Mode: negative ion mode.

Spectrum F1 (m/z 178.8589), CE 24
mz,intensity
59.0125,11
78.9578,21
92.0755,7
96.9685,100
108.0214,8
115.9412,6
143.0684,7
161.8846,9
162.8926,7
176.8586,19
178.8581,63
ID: Reads as inorganic or metal-containing ion. The spectrum may be mixed. RT = 957 s

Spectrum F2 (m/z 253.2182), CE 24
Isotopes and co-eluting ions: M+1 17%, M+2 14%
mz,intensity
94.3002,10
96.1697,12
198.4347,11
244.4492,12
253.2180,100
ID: Best ion formula, uncertain: C16H29O2-. A better scan would help confirm this. RT = 1007 s

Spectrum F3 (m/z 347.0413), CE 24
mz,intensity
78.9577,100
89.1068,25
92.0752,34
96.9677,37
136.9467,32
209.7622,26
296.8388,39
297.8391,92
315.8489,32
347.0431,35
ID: Best ion formula, uncertain: C10H12N4O8P-. Some main peaks are unassigned, so the spectrum may be mixed. The spectrum may be mixed. RT = 934 s

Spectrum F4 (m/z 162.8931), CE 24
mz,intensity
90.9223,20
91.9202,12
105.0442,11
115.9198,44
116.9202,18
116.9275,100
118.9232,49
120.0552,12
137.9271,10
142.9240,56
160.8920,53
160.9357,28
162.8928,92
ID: Reads as inorganic or metal-containing ion. RT = 1002 s

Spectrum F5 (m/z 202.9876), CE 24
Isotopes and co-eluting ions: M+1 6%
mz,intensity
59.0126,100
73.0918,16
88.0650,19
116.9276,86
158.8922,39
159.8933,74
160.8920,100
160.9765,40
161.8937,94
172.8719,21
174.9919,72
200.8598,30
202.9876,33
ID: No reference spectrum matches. No confident formula. Losses from the precursor: CO to 174.9919, C2H2O to 160.9765. RT = 969 s

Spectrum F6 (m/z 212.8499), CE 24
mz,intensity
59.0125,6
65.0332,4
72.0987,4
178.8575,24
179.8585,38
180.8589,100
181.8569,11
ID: Reads as inorganic or metal-containing ion. The spectrum may be mixed. RT = 950 s

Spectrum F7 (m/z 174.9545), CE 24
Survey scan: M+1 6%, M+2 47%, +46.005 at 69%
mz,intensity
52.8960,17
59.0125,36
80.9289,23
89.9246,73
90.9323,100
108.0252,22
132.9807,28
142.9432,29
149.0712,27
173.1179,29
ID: Reads as inorganic or metal-containing ion. A better scan would help confirm this. RT = 1019 s

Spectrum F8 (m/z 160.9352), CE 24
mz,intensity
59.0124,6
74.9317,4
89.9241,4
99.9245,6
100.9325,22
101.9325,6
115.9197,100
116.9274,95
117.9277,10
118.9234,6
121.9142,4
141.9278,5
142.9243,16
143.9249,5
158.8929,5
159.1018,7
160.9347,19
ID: Reads as inorganic or metal-containing ion. The spectrum may be mixed. RT = 1015 s

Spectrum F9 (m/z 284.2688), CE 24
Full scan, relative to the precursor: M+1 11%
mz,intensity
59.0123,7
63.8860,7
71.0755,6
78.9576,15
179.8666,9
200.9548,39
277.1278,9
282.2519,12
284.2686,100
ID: Composition C18H35O2-; not identified further. The selected precursor is its M+1 isotope peak. RT = 952 s

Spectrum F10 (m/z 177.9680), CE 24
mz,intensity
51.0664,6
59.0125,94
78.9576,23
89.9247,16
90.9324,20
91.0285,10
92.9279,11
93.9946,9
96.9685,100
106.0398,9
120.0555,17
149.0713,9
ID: Reads as inorganic or metal-containing ion. The spectrum may be mixed. RT = 989 s

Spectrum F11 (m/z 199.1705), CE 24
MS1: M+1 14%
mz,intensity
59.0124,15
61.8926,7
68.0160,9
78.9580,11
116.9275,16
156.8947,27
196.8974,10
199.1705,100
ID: Best ion formula, uncertain: C12H23O2-. A better scan would help confirm this. RT = 986 s

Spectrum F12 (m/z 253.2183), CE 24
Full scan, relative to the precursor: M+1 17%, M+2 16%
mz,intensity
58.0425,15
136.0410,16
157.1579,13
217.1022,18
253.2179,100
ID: Composition C16H29O2-; not identified further. RT = 985 s

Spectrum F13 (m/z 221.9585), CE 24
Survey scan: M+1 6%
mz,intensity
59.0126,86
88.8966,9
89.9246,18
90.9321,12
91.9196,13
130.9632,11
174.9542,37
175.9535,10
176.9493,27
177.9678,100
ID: Reads as inorganic or metal-containing ion. RT = 1017 s

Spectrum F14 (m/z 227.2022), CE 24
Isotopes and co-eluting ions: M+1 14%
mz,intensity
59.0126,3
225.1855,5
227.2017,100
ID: Best ion formula, uncertain: C14H27O2-. RT = 990 s

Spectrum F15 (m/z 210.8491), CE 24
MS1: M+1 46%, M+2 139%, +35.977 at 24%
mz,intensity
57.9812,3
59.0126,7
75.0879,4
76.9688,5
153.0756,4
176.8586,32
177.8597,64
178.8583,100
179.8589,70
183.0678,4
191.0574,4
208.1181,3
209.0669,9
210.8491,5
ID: Reads as inorganic or metal-containing ion. RT = 939 s

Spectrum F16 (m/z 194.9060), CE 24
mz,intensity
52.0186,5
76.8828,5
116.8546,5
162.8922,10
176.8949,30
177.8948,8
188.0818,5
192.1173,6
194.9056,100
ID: Reads as inorganic or metal-containing ion. RT = 986 s

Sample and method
Organism: Homo sapiens
Mass spectrometer: Thermo Q Exactive Orbitrap
Study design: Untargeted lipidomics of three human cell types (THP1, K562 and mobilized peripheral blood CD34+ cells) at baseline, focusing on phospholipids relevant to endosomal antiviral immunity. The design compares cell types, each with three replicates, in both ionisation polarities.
Material: cultured cells
Strain: mobilized peripheral blood CD34+ cells
Sample metadata: chromatography: Reversed phase; ACQUITY UPLC HSS T3 (150 x 2.1mm,1.8um); group: mPB-CD34+
Study: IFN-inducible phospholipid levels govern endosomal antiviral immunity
